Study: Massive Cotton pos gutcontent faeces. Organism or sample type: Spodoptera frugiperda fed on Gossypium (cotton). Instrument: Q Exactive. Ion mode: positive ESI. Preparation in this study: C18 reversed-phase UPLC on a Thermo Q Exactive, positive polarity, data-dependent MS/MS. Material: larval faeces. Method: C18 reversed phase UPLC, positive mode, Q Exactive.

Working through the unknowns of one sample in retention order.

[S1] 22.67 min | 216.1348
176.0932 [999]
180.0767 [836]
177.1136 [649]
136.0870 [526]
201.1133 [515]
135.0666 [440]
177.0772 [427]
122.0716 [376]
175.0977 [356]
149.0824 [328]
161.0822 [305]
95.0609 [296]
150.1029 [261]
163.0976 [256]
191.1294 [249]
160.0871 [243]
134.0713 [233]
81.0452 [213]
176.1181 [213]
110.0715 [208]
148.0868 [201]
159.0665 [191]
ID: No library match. No formula scored well. Small ions: 150.1029 C8H12N3+, 110.0715 C5H8N3+, 95.0609 C5H7N2+, 81.0452 C4H5N2+.

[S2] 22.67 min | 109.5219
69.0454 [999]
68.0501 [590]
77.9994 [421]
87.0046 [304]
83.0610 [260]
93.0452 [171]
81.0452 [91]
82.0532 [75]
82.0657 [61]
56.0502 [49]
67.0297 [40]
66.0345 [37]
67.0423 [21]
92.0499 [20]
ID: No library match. No formula scored well.

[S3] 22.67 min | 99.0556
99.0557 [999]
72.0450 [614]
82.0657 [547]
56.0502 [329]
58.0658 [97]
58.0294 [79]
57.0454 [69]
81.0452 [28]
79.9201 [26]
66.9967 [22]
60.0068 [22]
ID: Ion C4H7N2O+, likely [M+H]+ of C4H6N2O; structure open. (p = 0.86).
Annotated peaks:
- 56.0502 C3H6N+
- 57.0454 C2H5N2+
- 58.0294 C2H4NO+
- 72.0450 C3H6NO+
- 81.0452 C4H5N2+
- 99.0557 precursor

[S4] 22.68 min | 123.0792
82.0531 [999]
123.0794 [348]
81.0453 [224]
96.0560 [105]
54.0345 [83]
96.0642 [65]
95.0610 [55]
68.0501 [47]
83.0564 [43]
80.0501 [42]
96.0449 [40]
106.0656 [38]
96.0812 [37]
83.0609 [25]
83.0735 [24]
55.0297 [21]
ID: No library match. No formula scored well. Small ions: 96.0560 C4H6N3+, 95.0610 C5H7N2+, 81.0453 C4H5N2+, 54.0345 C3H4N+.

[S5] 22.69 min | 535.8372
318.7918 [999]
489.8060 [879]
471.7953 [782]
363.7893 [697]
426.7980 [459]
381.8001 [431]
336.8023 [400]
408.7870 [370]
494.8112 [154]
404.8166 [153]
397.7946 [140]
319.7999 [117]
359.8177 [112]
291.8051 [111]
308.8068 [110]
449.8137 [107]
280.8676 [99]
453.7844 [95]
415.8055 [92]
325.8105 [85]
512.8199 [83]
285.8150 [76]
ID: Likely inorganic or metal-containing ion. (p = 0.80)

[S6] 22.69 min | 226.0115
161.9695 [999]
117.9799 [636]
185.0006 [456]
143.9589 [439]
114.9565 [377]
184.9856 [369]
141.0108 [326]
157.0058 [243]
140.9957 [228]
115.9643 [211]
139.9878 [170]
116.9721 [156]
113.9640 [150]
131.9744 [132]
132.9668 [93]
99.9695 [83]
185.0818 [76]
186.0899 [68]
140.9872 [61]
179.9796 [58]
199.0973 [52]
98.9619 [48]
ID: Likely inorganic or metal-containing ion. (p = 0.80)

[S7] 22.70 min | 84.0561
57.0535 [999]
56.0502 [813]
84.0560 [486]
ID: Ion C3H6N3+, likely [M+H]+ of C3H5N3; structure open.

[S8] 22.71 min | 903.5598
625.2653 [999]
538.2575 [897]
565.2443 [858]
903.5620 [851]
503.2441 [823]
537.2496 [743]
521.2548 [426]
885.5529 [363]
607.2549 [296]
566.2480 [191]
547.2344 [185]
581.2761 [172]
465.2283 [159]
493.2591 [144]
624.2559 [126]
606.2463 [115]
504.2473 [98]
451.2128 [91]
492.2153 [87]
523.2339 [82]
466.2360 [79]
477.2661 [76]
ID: Tentatively C=Cc1c(C)c2cc3nc(c4c5nc(cc6[nH]c(cc1[nH]2)c(C)c6CC)C(C)=C5C(=O)OC4(O)C(=O)OC)C(CCC(=O)OCC=C(C)CCCC(C)CCCC(C)CCCC(C)C)C3C or a related isomer (C55H74N4O7, [M+H]+). (p = 0.61).
Candidates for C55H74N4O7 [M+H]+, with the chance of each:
- C=Cc1c(C)c2cc3nc(c4c5nc(cc6[nH]c(cc1[nH]2)c(C)c6CC)C(C)=C5C(=O)OC4(O)C(=O)OC)C(CCC(=O)OCC=C(C)CCCC(C)CCCC(C)CCCC(C)C)C3C: 0.61
- other: 0.39
Annotated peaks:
- 466.2360 C26H32N3O5+
- 492.2153 C27H30N3O6+
- 493.2591 C30H37O6+
- 523.2339 C31H31N4O4+
- 537.2496 C32H33N4O4+
- 538.2575 C29H36N3O7+
- 547.2344 C33H31N4O4+
- 565.2443 C33H33N4O5+
- 581.2761 C34H37N4O5+
- 607.2549 C35H35N4O6+
- 625.2653 C35H37N4O7+
- 885.5529 C55H73N4O6+
- 903.5620 precursor

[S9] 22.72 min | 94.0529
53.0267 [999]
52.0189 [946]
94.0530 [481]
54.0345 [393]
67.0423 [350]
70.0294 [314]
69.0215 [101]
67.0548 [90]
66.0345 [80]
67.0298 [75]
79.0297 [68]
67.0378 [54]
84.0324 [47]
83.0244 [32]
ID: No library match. No formula scored well. Mass differences fit HCN to 67.0423. Small ions: 79.0297 C4H3N2+, 67.0298 C3H3N2+, 66.0345 C4H4N+, 54.0345 C3H4N+, 52.0189 C3H2N+.

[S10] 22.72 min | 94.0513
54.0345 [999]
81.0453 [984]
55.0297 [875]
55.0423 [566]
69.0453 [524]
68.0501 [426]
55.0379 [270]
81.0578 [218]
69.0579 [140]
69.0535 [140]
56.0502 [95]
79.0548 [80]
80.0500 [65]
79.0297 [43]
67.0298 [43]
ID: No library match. No formula scored well. Small ions: 81.0453 C4H5N2+, 80.0500 C5H6N+, 56.0502 C3H6N+, 55.0297 C2H3N2+, 54.0345 C3H4N+.

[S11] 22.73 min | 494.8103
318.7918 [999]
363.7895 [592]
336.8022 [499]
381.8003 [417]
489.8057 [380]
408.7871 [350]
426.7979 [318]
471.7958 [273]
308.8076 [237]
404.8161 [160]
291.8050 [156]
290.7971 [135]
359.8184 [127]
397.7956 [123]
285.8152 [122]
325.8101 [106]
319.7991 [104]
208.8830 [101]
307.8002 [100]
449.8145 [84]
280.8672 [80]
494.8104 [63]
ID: Likely inorganic or metal-containing ion. (p = 0.80)

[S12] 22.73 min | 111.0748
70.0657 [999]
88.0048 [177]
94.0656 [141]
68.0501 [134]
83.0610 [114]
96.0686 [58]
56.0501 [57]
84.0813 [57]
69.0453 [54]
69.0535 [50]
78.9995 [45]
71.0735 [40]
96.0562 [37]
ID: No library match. No formula scored well.

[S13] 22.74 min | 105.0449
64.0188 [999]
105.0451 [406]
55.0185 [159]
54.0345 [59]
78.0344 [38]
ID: Ion formula probably C6H5N2+. May be an in-source fragment. (p = 0.90).
Annotated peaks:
- 64.0188 C4H2N+
- 105.0451 precursor

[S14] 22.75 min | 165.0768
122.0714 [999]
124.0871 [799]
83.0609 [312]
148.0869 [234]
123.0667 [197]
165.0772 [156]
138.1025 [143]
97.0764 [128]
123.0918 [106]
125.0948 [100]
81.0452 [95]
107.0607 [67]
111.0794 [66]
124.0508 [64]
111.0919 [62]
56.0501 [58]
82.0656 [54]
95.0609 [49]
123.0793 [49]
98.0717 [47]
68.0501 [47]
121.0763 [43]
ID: Ion C7H9N4O+, likely [M+H]+ of C7H8N4O; structure open. (p = 0.87).
Annotated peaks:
- 56.0501 C3H6N+
- 68.0501 C4H6N+
- 81.0452 C4H5N2+
- 82.0656 C5H8N+
- 83.0609 C4H7N2+
- 95.0609 C5H7N2+
- 97.0764 C5H9N2+
- 98.0717 C4H8N3+
- 107.0607 C6H7N2+
- 122.0714 C6H8N3+
- 123.0667 C5H7N4+
- 124.0508 C5H6N3O+
- 165.0772 precursor

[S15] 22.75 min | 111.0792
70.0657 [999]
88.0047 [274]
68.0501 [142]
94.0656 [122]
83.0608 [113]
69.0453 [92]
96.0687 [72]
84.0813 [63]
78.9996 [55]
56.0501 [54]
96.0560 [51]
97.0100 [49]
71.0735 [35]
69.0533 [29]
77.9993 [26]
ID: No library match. No formula scored well. Small ions: 96.0560 C4H6N3+, 83.0608 C4H7N2+, 70.0657 C4H8N+, 69.0453 C3H5N2+, 68.0501 C4H6N+, 56.0501 C3H6N+.

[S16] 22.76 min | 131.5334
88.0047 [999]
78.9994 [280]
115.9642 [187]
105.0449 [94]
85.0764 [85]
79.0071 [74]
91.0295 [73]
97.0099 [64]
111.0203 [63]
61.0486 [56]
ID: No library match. No formula scored well.

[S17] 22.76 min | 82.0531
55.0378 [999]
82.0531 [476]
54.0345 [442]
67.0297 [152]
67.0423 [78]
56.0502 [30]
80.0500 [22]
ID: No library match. No formula scored well. Small ions: 67.0297 C3H3N2+, 54.0345 C3H4N+.

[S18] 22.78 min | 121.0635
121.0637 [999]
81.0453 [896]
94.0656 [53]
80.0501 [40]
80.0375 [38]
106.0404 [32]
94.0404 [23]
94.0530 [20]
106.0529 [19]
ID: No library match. No formula scored well. Small ions: 81.0453 C4H5N2+.

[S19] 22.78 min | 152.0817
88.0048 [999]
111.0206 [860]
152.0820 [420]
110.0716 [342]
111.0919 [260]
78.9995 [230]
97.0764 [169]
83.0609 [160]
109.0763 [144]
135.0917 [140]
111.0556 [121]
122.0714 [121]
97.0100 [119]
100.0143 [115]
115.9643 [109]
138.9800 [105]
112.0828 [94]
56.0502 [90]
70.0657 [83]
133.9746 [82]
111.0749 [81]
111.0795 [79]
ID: The ion is C7H10N3O+. Another ion of the same compound would help confirm this.

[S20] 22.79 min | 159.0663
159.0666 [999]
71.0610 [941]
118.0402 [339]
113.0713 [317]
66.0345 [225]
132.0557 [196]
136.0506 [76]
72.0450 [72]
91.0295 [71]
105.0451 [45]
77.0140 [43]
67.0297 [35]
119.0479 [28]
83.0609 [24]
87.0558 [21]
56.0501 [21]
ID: The ion is C8H7N4+.

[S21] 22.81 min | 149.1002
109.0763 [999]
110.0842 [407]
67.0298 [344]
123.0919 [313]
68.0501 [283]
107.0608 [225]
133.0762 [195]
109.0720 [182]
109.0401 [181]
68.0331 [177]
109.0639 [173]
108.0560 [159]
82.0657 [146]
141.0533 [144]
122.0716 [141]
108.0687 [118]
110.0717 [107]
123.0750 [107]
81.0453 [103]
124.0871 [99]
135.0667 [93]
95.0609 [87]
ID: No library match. No formula scored well.

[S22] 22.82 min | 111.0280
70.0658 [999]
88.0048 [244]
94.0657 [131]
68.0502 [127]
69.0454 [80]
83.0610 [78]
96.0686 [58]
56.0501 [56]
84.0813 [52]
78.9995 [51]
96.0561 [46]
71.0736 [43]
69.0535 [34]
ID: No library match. No formula scored well. Small ions: 56.0501 C3H6N+.
